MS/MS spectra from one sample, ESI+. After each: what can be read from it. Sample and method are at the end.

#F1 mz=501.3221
81.0704, 13 = C6H9+; 83.0860, 9 = C6H11+; 85.1017, 37 = C6H13+; 89.0602, 100; 93.0704, 12 = C7H9+; 95.0496, 9 = C6H7O+; 95.0859, 19 = C7H11+; 97.1015, 9 = C7H13+; 98.9846, 13; 99.0445, 10 = C5H7O2+; 107.0858, 16 = C8H11+; 109.0651, 9 = C7H9O+; 109.1015, 14 = C8H13+; 117.0912, 12 = C6H13O2+; 119.0856, 10 = C9H11+; 121.1011, 10 = C9H13+; 123.0805, 9 = C8H11O+; 124.9999, 21; 125.0960, 14 = C8H13O+; 133.0859, 79; 149.0958, 8 = C10H13O+; 169.0257, 10; 177.1135, 9; 187.0365, 14; 231.0625, 18; 240.2318, 46; 319.1145, 14; 501.3233, 32 = C30H45O6+ precursor
Call: Best ion formula, uncertain: C30H45O6+. Another ion of the same compound would help confirm this. RT = 4.9 min

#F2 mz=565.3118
85.1016, 22 = C6H13+; 89.0602, 100 = C4H9O2+; 93.0703, 16 = C7H9+; 95.0859, 10 = C7H11+; 97.1015, 13 = C7H13+; 107.0858, 13 = C8H11+; 121.0649, 68 = C8H9O+; 124.9998, 23 = C2H6O4P+; 125.0961, 20 = C8H13O+; 133.0859, 79; 135.0803, 14 = C9H11O+; 149.0960, 18 = C10H13O+; 153.0908, 19 = C9H13O2+; 159.1165, 11 = C12H15+; 163.1114, 11 = C11H15O+; 165.0908, 25 = C10H13O2+; 169.0259, 11 = C4H10O5P+; 177.1123, 11 = C8H17O4+; 189.1123, 13 = C9H17O4+; 209.1171, 17 = C12H17O3+; 217.1044, 24; 227.1273, 16 = C12H19O4+; 231.0625, 20 = C6H16O7P+; 247.2052, 32 = C17H27O+; 291.2312, 23 = C19H31O2+; 307.0939, 13 = C12H20O7P+; 439.1723, 18 = C18H32O10P+; 565.3067, 25
Call: C27H50O10P+; most likely C27H49O10P as [M+H]+. No structure assigned. RT = 4.9 min.
Ranked candidates for C27H49O10P [M+H]+: CCCCCCCCCc1ccc(OCCOCCOCCOCCOCCOCCOP(=O)(O)O)cc1 (0.37) | CCCCCCCCCc1ccccc1OCCOCCOCCOCCOCCOCCOP(=O)(O)O (0.12) | CC(C)CC(C)CC(C)c1ccccc1OCCOCCOCCOCCOCCOCCOP(=O)(O)O (0.04) | not listed (0.47)

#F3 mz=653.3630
81.0704, 11 = C6H9+; 85.1016, 16 = C6H13+; 87.0445, 13 = C4H7O2+; 89.0602, 100 = C4H9O2+; 93.0703, 13 = C7H9+; 95.0859, 13 = C7H11+; 97.0651, 14 = C6H9O+; 107.0858, 15 = C8H11+; 109.1014, 12 = C8H13+; 115.0755, 38 = C6H11O2+; 117.0912, 18 = C6H13O2+; 121.0649, 45 = C8H9O+; 123.0805, 12 = C8H11O+; 124.9999, 26 = C2H6O4P+; 125.0961, 18 = C8H13O+; 133.0859, 82; 135.0804, 11 = C9H11O+; 149.0959, 15 = C10H13O+; 165.0908, 17 = C10H13O2+; 169.0258, 13 = C4H10O5P+; 177.1123, 11 = C8H17O4+; 184.0730, 14 = C9H12O4+•; 209.1167, 12 = C12H17O3+; 227.1270, 19 = C12H19O4+; 247.2053, 32 = C17H27O+; 305.1563, 17; 307.0928, 16 = C12H20O7P+; 653.3595, 31 = C31H58O12P+ precursor
Call: Best ion formula, uncertain: C31H58O12P+. This scan alone may not settle the call. RT = 4.9 min.
Ranked candidates for C31H57O12P [M+H]+: CCCCCCCCCc1ccc(OCCOCCOCCOCCOCCOCCOCCOCCOP(=O)(O)O)cc1 (0.26) | CCCCCCCCCc1ccccc1OCCOCCOCCOCCOCCOCCOCCOCCOP(=O)(O)O (0.03) | not listed (0.71)

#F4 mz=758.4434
81.0704, 13 = C6H9+; 85.1017, 13 = C6H13+; 87.0454, 13; 89.0602, 100 = C4H9O2+; 93.0703, 16 = C7H9+; 95.0860, 12 = C7H11+; 97.1015, 16 = C7H13+; 107.0858, 17 = C8H11+; 109.1027, 12; 117.0912, 24 = C6H13O2+; 121.0650, 32 = C8H9O+; 123.0807, 11 = C8H11O+; 124.9999, 29 = C2H6O4P+; 125.0961, 26 = C8H13O+; 131.0702, 17 = C6H11O3+; 133.0859, 65; 135.0821, 13; 149.0960, 11 = C10H13O+; 165.0932, 18; 169.0284, 15; 177.1145, 19 = C11H15NO+•; 184.0760, 12 = C12H10NO+; 189.1120, 24 = C9H17O4+; 227.1273, 36 = C12H19O4+; 247.2052, 29 = C17H27O+; 291.2364, 23; 741.4174, 45 = C35H66O14P+; 742.4207, 22
Call: [M+NH4]+ of C35H65O14P; a weak lead is CCCCCCCCCc1ccc(OCCOCCOCCOCCOCCOCCOCCOCCOCCOCCOP(=O)(O)O)cc1 or something close to it. RT = 5.0 min.
Ranked candidates for C35H65O14P [M+NH4]+: CCCCCCCCCc1ccc(OCCOCCOCCOCCOCCOCCOCCOCCOCCOCCOP(=O)(O)O)cc1 (0.34) | CCCCCCCCCc1ccccc1OCCOCCOCCOCCOCCOCCOCCOCCOCCOCCOP(=O)(O)O (0.15) | not listed (0.51)

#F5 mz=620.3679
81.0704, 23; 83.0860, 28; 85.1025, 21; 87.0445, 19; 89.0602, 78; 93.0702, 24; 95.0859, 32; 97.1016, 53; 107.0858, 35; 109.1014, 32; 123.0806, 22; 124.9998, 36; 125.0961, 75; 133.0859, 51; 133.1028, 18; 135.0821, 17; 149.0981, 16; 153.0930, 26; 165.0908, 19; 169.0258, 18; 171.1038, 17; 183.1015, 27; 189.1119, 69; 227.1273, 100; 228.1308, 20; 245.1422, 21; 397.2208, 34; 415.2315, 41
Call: By mass alone: 125.0961 C8H13O+, 123.0806 C8H11O+, 109.1014 C8H13+, 107.0858 C8H11+, 97.1016 C7H13+, 95.0859 C7H11+, 93.0702 C7H9+, 89.0602 C4H9O2+, 87.0445 C4H7O2+, 83.0860 C6H11+, 81.0704 C6H9+. No formula scored well. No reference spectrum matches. RT = 5.0 min

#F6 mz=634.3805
81.0703, 18 = C6H9+; 83.0860, 15 = C6H11+; 85.1016, 18 = C6H13+; 89.0602, 80 = C4H9O2+; 93.0703, 15 = C7H9+; 97.1015, 46 = C7H13+; 107.0857, 24 = C8H11+; 109.1015, 14 = C8H13+; 121.1013, 21 = C9H13+; 124.9999, 25; 125.0961, 63 = C8H13O+; 133.0859, 50; 139.1117, 26 = C9H15O+; 153.0908, 20 = C9H13O2+; 171.1037, 16 = C12H13N+•; 189.1120, 57 = C9H17O4+; 203.1273, 28 = C10H19O4+; 227.1273, 100 = C12H19O4+; 228.1309, 18; 241.1428, 44 = C13H21O4+; 397.2215, 23 = C21H33O7+; 411.2373, 51 = C22H35O7+; 412.2405, 16; 415.2320, 30 = C21H35O8+; 429.2473, 52 = C22H37O8+; 581.3303, 23 = C31H49O10+; 599.3419, 21 = C31H51O11+; 619.3803, 18
Call: Best ion formula, uncertain: C31H56NO12+. RT = 5.0 min

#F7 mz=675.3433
81.0704, 8 = C6H9+; 83.0859, 6 = C6H11+; 85.1016, 7 = C6H13+; 87.0445, 7 = C4H7O2+; 89.0601, 30 = C4H9O2+; 93.0702, 6 = C7H9+; 95.0858, 7 = C7H11+; 97.1015, 11 = C7H13+; 107.0858, 10 = C8H11+; 109.1014, 7 = C8H13+; 117.0911, 10 = C6H13O2+; 125.0961, 17 = C8H13O+; 133.0857, 18; 133.1011, 6; 189.1118, 13 = C9H17O4+; 199.1690, 86 = C12H23O2+; 200.1723, 20; 217.1043, 37 = C8H18NaO5+; 227.1271, 25 = C12H19O4+; 243.1196, 8 = C10H20NaO5+; 261.1302, 27 = C10H22NaO6+; 279.0599, 22 = C8H17NaO7P+; 297.0703, 7; 323.0858, 17; 419.2761, 28 = C23H40NaO5+; 420.2794, 8; 463.3016, 10 = C25H44NaO6+; 675.3456, 100 = C31H57NaO12P+ precursor
Call: Best ion formula, uncertain: C31H57NaO12P+. Another ion of the same compound would help confirm this. RT = 5.0 min

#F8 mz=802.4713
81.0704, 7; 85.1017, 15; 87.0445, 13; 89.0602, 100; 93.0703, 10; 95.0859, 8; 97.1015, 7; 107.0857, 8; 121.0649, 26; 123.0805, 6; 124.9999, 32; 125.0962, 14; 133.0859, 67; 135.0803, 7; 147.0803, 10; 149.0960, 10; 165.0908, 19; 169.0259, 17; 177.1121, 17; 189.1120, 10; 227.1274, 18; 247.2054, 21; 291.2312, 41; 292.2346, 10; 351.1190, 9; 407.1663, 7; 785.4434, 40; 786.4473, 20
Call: Mass differences fit NH3 to 785.4434. By mass alone: 149.0960 C10H13O+, 135.0803 C9H11O+, 125.0962 C8H13O+, 123.0805 C8H11O+, 121.0649 C8H9O+, 107.0857 C8H11+, 97.1015 C7H13+, 95.0859 C7H11+, 93.0703 C7H9+, 89.0602 C4H9O2+, 87.0445 C4H7O2+, 85.1017 C6H13+, 81.0704 C6H9+. No formula scored well. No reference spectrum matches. RT = 5.0 min

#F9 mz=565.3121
85.1016, 38 = C6H13+; 87.0445, 14 = C4H7O2+; 89.0601, 44 = C4H9O2+; 93.0702, 15 = C7H9+; 98.9845, 16 = H4O4P+; 121.0648, 100 = C8H9O+; 122.0681, 10; 124.9998, 53 = C2H6O4P+; 133.0858, 37; 135.0803, 11 = C9H11O+; 147.0802, 19 = C10H11O+; 149.0959, 12 = C10H13O+; 163.1115, 9 = C11H15O+; 165.0908, 68 = C10H13O2+; 166.0944, 8; 169.0258, 29 = C4H10O5P+; 187.0363, 19 = C4H12O6P+; 209.1169, 13 = C12H17O3+; 213.0518, 8 = C6H14O6P+; 231.0622, 8 = C6H16O7P+; 247.2052, 43 = C17H27O+; 248.2084, 9; 291.2312, 68 = C19H31O2+; 292.2348, 18; 351.1197, 18 = C14H24O8P+; 439.1721, 30 = C18H32O10P+; 440.1753, 8; 565.3124, 26 = C27H50O10P+ precursor
Call: Best ion formula, uncertain: C27H50O10P+. RT = 5.0 min.
Ranked candidates for C27H49O10P [M+H]+: CCCCCCCCCc1ccccc1OCCOCCOCCOCCOCCOCCOP(=O)(O)O (0.10) | CCCCCCCCCc1ccc(OCCOCCOCCOCCOCCOCCOP(=O)(O)O)cc1 (0.05) | not listed (0.85)

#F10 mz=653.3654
85.1016, 29 = C6H13+; 87.0445, 10 = C4H7O2+; 89.0601, 100 = C4H9O2+; 93.0702, 11 = C7H9+; 121.0648, 52 = C8H9O+; 124.9998, 44 = C2H6O4P+; 133.0858, 57; 135.0803, 9 = C9H11O+; 147.0802, 16 = C10H11O+; 149.0959, 11 = C10H13O+; 163.1115, 8 = C11H15O+; 165.0908, 31 = C10H13O2+; 169.0258, 22 = C4H10O5P+; 177.1120, 14 = C8H17O4+; 209.1166, 9 = C12H17O3+; 213.0519, 7 = C6H14O6P+; 231.0624, 10 = C6H16O7P+; 247.2052, 36 = C17H27O+; 248.2086, 7; 261.1303, 7; 275.0883, 13 = C8H20O8P+; 291.2312, 56 = C19H31O2+; 292.2346, 12; 337.1039, 54 = C13H22O8P+; 338.1074, 71; 339.1098, 46; 351.1199, 11 = C14H24O8P+; 527.2247, 7 = C22H40O12P+
Call: [M+H]+ of C31H57O12P; a weak lead is CCCCCCCCCc1ccc(OCCOCCOCCOCCOCCOCCOCCOCCOP(=O)(O)O)cc1 or something close to it. Likely class: Phenol ethers. RT = 5.0 min.
Ranked candidates for C31H57O12P [M+H]+: CCCCCCCCCc1ccc(OCCOCCOCCOCCOCCOCCOCCOCCOP(=O)(O)O)cc1 (0.40) | CCCCCCCCCc1ccccc1OCCOCCOCCOCCOCCOCCOCCOCCOP(=O)(O)O (0.04) | not listed (0.56)

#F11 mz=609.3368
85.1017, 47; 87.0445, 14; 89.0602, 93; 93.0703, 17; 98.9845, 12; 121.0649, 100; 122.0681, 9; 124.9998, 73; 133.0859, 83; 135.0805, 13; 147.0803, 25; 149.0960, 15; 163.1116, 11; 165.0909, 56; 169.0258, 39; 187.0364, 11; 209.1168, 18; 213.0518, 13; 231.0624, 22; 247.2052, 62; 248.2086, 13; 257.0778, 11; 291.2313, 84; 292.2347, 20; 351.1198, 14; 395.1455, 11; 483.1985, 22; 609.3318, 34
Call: By mass alone: 163.1116 C11H15O+, 149.0960 C10H13O+, 135.0805 C9H11O+, 121.0649 C8H9O+, 93.0703 C7H9+, 89.0602 C4H9O2+, 87.0445 C4H7O2+, 85.1017 C6H13+. No formula scored well. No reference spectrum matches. RT = 5.0 min

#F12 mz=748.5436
83.0860, 4; 85.1016, 22 = C6H13+; 87.0445, 15 = C4H7O2+; 89.0601, 100 = C4H9O2+; 90.0634, 4; 99.1170, 3; 117.0911, 7 = C6H13O2+; 125.0961, 2; 131.0702, 5 = C6H11O3+; 133.0858, 61; 134.0891, 4; 141.1635, 4; 175.0964, 3; 177.1118, 19 = C8H17O4+; 221.1377, 4 = C10H21O5+; 227.1270, 2; 273.2419, 2; 447.3460, 2; 731.5150, 2; 748.5414, 3 = C36H78NO14+ precursor
Call: Best ion formula, uncertain: C36H78NO14+. This scan alone may not settle the call. RT = 5.1 min.
Ranked candidates for C36H74O14 [M+NH4]+: CCCCCCCCCCOCCOCCOCCOCCOCCOCCOCCOCCOCCOCCOCCOCCOCCO (0.37) | not listed (0.63)

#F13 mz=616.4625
83.0860, 2; 85.1016, 21 = C6H13+; 87.0445, 9 = C4H7O2+; 89.0601, 100 = C4H9O2+; 90.0634, 4; 99.1171, 3; 117.0911, 5 = C6H13O2+; 125.0961, 2; 131.0703, 4; 133.0858, 67; 134.0891, 5; 141.1636, 4 = C10H21+; 175.0964, 2; 177.1119, 21 = C8H17O4+; 221.1379, 5 = C10H21O5+; 227.1274, 2; 273.2420, 2; 459.2789, 7 = C20H43O11+; 599.4360, 5 = C30H63O11+; 600.4406, 2; 616.4628, 3 = C30H66NO11+ precursor
Call: [M+NH4]+ of C30H62O11; a weak lead is CCCCCCCCCCOCCOCCOCCOCCOCCOCCOCCOCCOCCOCCO or something close to it. Likely class: Organooxygen compounds. RT = 5.1 min.
Ranked candidates for C30H62O11 [M+NH4]+: CCCCCCCCCCOCCOCCOCCOCCOCCOCCOCCOCCOCCOCCO (0.60) | not listed (0.40)

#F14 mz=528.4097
80.0549, 2; 85.1016, 16 = C6H13+; 87.0445, 7 = C4H7O2+; 89.0601, 100 = C4H9O2+; 90.0634, 5; 99.1172, 2; 102.0678, 3; 117.0910, 3; 121.0648, 5 = C8H9O+; 131.0701, 2; 133.0858, 63; 134.0892, 4; 141.1636, 3; 177.1118, 21 = C8H17O4+; 221.1379, 4; 273.2429, 2; 283.1748, 3; 327.2001, 2; 371.2267, 12 = C16H35O9+; 372.2303, 3; 511.3841, 6 = C26H55O9+; 512.3856, 3
Call: [M+NH4]+ of C26H54O9; a weak lead is CCCCCCCCCCOCCOCCOCCOCCOCCOCCOCCOCCO or something close to it. Likely class: Organooxygen compounds. RT = 5.3 min.
Ranked candidates for C26H54O9 [M+NH4]+: CCCCCCCCCCOCCOCCOCCOCCOCCOCCOCCOCCO (0.68) | not listed (0.32)

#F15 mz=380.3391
85.1017, 14 = C6H13+; 89.0602, 100; 90.0635, 8; 99.1170, 2; 107.0705, 5 = C4H11O3+; 133.0858, 46; 134.0893, 6; 151.0964, 6 = C6H15O4+; 177.1118, 9; 195.1225, 26 = C8H19O5+; 196.1260, 3; 239.1486, 6; 240.1518, 3; 257.2476, 2; 363.3098, 27 = C20H43O5+; 364.3134, 8
Call: [M+NH4]+ of C20H42O5; probably 3,6,9,12-Tetraoxatetracosan-1-ol, CCCCCCCCCCCCOCCOCCOCCOCCO or a near isomer. Likely class: Organooxygen compounds. RT = 5.3 min.
Ranked candidates for C20H42O5 [M+NH4]+: 3,6,9,12-Tetraoxatetracosan-1-ol, CCCCCCCCCCCCOCCOCCOCCOCCO (0.82) | 2-[2-[2-[2-(3-methylundecoxy)ethoxy]ethoxy]ethoxy]ethanol, CCCCCCCCC(C)CCOCCOCCOCCOCCO (0.06) | not listed (0.12)

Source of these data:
Source given for the study: drinking fountain
Acquired on: Q Exactive
Preparation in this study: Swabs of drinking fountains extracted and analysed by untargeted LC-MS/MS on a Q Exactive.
Setting: public drinking fountain
Material: drinking fountain swab
Title: Wide MS Course Human Habitat Group 5
